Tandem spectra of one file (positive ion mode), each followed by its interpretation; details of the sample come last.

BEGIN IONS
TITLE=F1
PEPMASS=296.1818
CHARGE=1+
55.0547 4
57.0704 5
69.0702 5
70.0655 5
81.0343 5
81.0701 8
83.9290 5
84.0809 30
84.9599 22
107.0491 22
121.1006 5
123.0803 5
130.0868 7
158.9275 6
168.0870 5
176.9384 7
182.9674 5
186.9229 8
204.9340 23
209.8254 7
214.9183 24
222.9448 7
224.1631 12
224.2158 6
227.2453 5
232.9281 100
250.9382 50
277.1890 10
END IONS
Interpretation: Best ion formula, uncertain: C14H27NNaO4+. Another ion of the same compound would help confirm this. Some main peaks are unassigned, so the spectrum may be mixed. tR 3.2 min.

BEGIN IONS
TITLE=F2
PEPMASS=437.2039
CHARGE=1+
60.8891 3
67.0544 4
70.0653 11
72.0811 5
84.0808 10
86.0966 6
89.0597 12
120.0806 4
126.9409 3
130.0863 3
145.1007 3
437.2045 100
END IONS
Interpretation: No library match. Formula: undetermined. By mass alone: 145.1007 C11H13+, 130.0863 C6H12NO2+, 120.0806 C8H10N+, 89.0597 C4H9O2+, 86.0966 C5H12N+, 84.0808 C5H10N+, 72.0811 C4H10N+, 70.0653 C4H8N+, 67.0544 C5H7+. Possible markers: 120.0806 (phenylalanine immonium), 89.0597 (polyethylene glycol unit), 86.0966 (leucine or isoleucine immonium). tR 3.4 min.

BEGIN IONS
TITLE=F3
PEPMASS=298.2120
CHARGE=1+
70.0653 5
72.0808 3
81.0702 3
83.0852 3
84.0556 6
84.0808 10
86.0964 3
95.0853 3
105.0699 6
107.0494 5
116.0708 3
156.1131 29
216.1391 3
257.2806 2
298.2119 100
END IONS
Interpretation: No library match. Candidate ion formulas, none certain: C15H28N3O3+ (95% of fragment height). Top candidate: [M+H]+ of C15H27N3O3. Under C15H28N3O3+: assigned ions: 216.1391 C14H18NO+, 156.1131 C7H14N3O+, 116.0708 C5H10NO2+, 107.0494 C7H7O+, 105.0699 C8H9+, 95.0853 C7H11+, 86.0964 C5H12N+, 84.0808 C5H10N+, 84.0556 C3H6N3+, 83.0852 C6H11+, 81.0702 C6H9+, 72.0808 C4H10N+, 70.0653 C4H8N+. tR 3.2 min.

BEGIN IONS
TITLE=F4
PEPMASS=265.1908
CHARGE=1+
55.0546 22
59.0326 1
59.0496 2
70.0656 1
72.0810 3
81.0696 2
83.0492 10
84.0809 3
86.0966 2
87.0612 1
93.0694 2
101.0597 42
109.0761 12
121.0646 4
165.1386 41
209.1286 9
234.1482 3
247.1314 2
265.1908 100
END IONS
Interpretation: Best ion formula, uncertain: C15H25N2O2+. tR 3.1 min.
Assigned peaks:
  55.0546 = C4H7+
  59.0496 = C3H7O+
  72.0810 = C4H10N+ (C11H15NO2 lost)
  81.0696 = C6H9+ (C9H16N2O2 lost)
  83.0492 = C5H7O+ (C10H18N2O lost)
  84.0809 = C5H10N+ (C10H15NO2 lost)
  86.0966 = C5H12N+ (C10H13NO2 lost)
  93.0694 = C7H9+ (C8H16N2O2 lost)
  101.0597 = C5H9O2+ (C10H16N2 lost)
  109.0761 = C6H9N2+ (C9H16O2 lost)
  121.0646 = C8H9O+ (C7H16N2O lost)
  165.1386 = C10H17N2+ (C5H8O2 lost)
  209.1286 = C11H17N2O2+ (C4H8 lost)
  234.1482 = C14H20NO2+ (CH5N lost)
  265.1908 = C15H25N2O2+ precursor

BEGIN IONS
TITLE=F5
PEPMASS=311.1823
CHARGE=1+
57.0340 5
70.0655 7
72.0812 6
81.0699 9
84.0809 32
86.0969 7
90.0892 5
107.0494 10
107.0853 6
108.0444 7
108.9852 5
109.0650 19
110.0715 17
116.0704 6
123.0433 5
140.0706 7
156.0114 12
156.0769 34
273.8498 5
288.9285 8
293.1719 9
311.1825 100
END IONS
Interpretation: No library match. Candidate ion formulas, none certain: C13H23N6O3+ (83% of fragment height). Under C13H23N6O3+: fragments: 293.1719 C13H21N6O2+, 156.0769 C6H10N3O2+, 140.0706 C7H10NO2+, 123.0433 C7H7O2+, 116.0704 C5H10NO2+, 110.0715 C5H8N3+, 109.0650 C7H9O+, 108.0444 C6H6NO+, 107.0853 C8H11+, 107.0494 C7H7O+, 86.0969 C5H12N+, 84.0809 C5H10N+, 81.0699 C6H9+, 72.0812 C4H10N+, 70.0655 C4H8N+, 57.0340 C3H5O+. Precursor loses H2O to 293.1719. tR 3.1 min.

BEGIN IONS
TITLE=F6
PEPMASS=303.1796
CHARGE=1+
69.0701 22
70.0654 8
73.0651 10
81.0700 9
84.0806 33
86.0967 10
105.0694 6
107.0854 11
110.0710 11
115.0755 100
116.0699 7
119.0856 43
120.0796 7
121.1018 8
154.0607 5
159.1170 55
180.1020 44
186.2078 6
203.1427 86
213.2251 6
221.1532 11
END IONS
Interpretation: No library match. Formula: undetermined. By mass alone: 159.1170 C12H15+, 154.0607 C6H8N3O2+, 121.1018 C9H13+, 119.0856 C9H11+, 116.0699 C5H10NO2+, 115.0755 C6H11O2+, 110.0710 C5H8N3+, 107.0854 C8H11+, 86.0967 C5H12N+, 84.0806 C5H10N+, 81.0700 C6H9+, 73.0651 C4H9O+, 70.0654 C4H8N+, 69.0701 C5H9+. Possible markers: 84.0806 (lysine or pipecolate immonium). tR 3.0 min.

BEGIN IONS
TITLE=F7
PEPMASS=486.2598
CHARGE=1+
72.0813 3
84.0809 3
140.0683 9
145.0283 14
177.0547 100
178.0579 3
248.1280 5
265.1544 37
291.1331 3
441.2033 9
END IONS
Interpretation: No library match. Candidate ion formulas, none certain: C26H36N3O6+ (91% of fragment height). tR 3.7 min.

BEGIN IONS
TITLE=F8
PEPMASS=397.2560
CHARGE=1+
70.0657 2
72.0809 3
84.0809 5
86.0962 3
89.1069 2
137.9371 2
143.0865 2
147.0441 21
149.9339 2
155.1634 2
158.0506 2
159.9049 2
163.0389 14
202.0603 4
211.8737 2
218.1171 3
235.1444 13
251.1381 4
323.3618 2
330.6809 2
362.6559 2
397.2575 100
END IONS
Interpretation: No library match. Formula: undetermined. By mass alone: 89.1069 C4H13N2+, 86.0962 C5H12N+, 84.0809 C5H10N+, 72.0809 C4H10N+, 70.0657 C4H8N+. Possible markers: 84.0809 (lysine or pipecolate immonium). tR 3.5 min.

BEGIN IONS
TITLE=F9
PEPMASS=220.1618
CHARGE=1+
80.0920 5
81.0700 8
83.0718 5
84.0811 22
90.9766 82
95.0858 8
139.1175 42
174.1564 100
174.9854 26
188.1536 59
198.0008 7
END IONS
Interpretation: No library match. Formula: undetermined. Precursor loses CH2O2 to 174.1564. tR 3.5 min.

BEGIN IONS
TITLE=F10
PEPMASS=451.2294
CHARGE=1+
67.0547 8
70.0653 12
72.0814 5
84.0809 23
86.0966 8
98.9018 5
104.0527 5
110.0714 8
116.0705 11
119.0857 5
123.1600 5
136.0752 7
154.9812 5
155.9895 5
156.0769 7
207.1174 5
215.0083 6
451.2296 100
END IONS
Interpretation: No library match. Formula: undetermined. By mass alone: 156.0769 C6H10N3O2+, 119.0857 C9H11+, 116.0705 C5H10NO2+, 110.0714 C5H8N3+, 86.0966 C5H12N+, 84.0809 C5H10N+, 72.0814 C4H10N+, 70.0653 C4H8N+, 67.0547 C5H7+. Possible markers: 110.0714 (histidine immonium), 86.0966 (leucine or isoleucine immonium), 84.0809 (lysine or pipecolate immonium). tR 3.2 min.

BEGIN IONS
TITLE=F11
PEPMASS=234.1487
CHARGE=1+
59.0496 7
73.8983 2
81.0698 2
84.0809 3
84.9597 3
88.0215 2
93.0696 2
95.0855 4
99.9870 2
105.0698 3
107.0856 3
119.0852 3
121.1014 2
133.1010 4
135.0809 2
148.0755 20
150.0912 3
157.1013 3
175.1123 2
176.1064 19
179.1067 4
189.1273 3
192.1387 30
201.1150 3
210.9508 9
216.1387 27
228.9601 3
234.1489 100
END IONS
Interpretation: Composition C14H20NO2+; not identified further. A better scan would help confirm this. tR 3.1 min.
Assigned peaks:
  59.0496 = C3H7O+ (C11H13NO lost)
  81.0698 = C6H9+ (C8H11NO2 lost)
  84.0809 = C5H10N+ (C9H10O2 lost)
  93.0696 = C7H9+ (C7H11NO2 lost)
  95.0855 = C7H11+ (C7H9NO2 lost)
  105.0698 = C8H9+ (C6H11NO2 lost)
  107.0856 = C8H11+ (C6H9NO2 lost)
  119.0852 = C9H11+ (C5H9NO2 lost)
  121.1014 = C9H13+ (C5H7NO2 lost)
  133.1010 = C10H13+ (C4H7NO2 lost)
  135.0809 = C9H11O+ (C5H9NO lost)
  148.0755 = C9H10NO+ (C5H10O lost)
  150.0912 = C9H12NO+ (C5H8O lost)
  157.1013 = C12H13+ (C2H7NO2 lost)
  175.1123 = C12H15O+ (C2H5NO lost)
  176.1064 = C11H14NO+ (C3H6O lost)
  179.1067 = C11H15O2+ (C3H5N lost)
  189.1273 = C13H17O+ (CH3NO lost)
  192.1387 = C12H18NO+ (C2H2O lost)
  201.1150 = C13H15NO+•
  216.1387 = C14H18NO+ (H2O lost)
  234.1489 = C14H20NO2+ precursor

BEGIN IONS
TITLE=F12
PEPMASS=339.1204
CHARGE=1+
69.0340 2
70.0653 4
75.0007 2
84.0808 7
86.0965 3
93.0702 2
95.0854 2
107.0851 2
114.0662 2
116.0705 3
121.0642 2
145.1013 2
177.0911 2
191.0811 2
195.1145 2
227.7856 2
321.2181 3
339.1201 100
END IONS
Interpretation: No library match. Formula: undetermined. By mass alone: 145.1013 C11H13+, 116.0705 C5H10NO2+, 114.0662 C4H8N3O+, 107.0851 C8H11+, 95.0854 C7H11+, 93.0702 C7H9+, 86.0965 C5H12N+, 84.0808 C5H10N+, 70.0653 C4H8N+, 69.0340 C4H5O+. Possible markers: 86.0965 (leucine or isoleucine immonium), 84.0808 (lysine or pipecolate immonium), 70.0653 (proline immonium). tR 3.3 min.

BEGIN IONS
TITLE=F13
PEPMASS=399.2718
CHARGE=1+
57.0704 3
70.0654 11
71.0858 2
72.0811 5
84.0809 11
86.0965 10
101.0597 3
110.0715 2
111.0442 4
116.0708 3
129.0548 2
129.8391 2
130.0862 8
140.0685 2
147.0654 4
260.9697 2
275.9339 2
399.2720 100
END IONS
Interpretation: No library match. Formula: undetermined. By mass alone: 130.0862 C6H12NO2+, 129.0548 C6H9O3+, 116.0708 C5H10NO2+, 111.0442 C6H7O2+, 101.0597 C5H9O2+, 86.0965 C5H12N+, 84.0809 C5H10N+, 72.0811 C4H10N+, 71.0858 C5H11+, 70.0654 C4H8N+, 57.0704 C4H9+. Possible markers: 86.0965 (leucine or isoleucine immonium), 84.0809 (lysine or pipecolate immonium), 70.0654 (proline immonium). tR 3.2 min.

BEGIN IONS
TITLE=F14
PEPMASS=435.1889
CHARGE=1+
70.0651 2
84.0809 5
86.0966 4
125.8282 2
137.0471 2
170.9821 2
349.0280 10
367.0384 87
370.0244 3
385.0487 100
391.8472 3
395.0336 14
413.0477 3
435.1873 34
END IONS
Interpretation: Best ion formula, uncertain: C23H28N2NaO5+. Another ion of the same compound would help confirm this. Some main peaks are unassigned, so the spectrum may be mixed. tR 3.6 min.

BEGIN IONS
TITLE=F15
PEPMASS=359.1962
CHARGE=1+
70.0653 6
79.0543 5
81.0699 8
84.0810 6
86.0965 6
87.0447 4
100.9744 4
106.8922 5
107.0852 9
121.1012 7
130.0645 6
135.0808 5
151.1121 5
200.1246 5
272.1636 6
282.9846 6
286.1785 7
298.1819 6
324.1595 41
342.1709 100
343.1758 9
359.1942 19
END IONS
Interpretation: Likely formula C20H26N2O4 ([M+H]+, ion C20H27N2O4+). A better scan would help confirm this. tR 3.6 min.
Possible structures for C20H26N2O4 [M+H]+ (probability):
  O=C(O)CCCCCCCC1NC(C(=O)O)Cc2c1[nH]c1ccccc21 (in silico): 0.16
  something else: 0.84
Assigned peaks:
  70.0653 = C4H8N+
  79.0543 = C6H7+
  81.0699 = C6H9+
  84.0810 = C5H10N+
  86.0965 = C5H12N+
  87.0447 = C4H7O2+
  107.0852 = C8H11+
  121.1012 = C9H13+
  130.0645 = C9H8N+
  135.0808 = C9H11O+
  151.1121 = C10H15O+
  272.1636 = C17H22NO2+ (C3H5NO2 lost)
  324.1595 = C20H22NO3+ (H2O + NH3 lost)
  342.1709 = C20H24NO4+ (NH3 lost)
  359.1942 = C20H27N2O4+ precursor

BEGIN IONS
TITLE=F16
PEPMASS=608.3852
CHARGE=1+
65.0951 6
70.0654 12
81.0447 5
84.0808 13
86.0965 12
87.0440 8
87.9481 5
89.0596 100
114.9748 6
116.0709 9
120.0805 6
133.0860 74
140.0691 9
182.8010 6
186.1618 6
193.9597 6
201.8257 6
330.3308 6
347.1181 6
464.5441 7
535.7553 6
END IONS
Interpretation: [M+NH4]+ of C26H54O14, probably HO-PEG13-OH, OCCOCCOCCOCCOCCOCCOCCOCCOCCOCCOCCOCCOCCO. Class: Organooxygen compounds. tR 3.1 min.
Possible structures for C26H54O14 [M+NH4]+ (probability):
  HO-PEG13-OH, OCCOCCOCCOCCOCCOCCOCCOCCOCCOCCOCCOCCOCCO: 0.78
  something else: 0.22
Assigned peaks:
  87.0440 = C4H7O2+
  89.0596 = C4H9O2+ from *CCOCCO
  133.0860 = C6H13O3+ from *CCOCCOCCO

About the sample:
Organism: Mus musculus
MS platform: Q Exactive
Preparation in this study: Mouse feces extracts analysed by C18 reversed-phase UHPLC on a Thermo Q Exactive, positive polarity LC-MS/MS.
Material: feces
Medium: normal chow diet
Genotype: wild type
Data set: SEED - Fpr1
Accession: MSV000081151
